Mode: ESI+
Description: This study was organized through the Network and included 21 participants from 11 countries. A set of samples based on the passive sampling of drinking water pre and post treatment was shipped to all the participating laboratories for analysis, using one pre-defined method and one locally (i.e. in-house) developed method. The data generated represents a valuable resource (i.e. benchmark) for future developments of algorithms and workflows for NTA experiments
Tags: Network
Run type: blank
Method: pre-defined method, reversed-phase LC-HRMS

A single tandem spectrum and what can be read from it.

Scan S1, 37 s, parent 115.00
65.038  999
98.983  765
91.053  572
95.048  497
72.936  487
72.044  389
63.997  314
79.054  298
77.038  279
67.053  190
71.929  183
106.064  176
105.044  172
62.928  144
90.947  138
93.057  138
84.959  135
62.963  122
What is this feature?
Reads as inorganic or metal-containing ion. A better scan would help confirm this. Estimated probability 0.78.
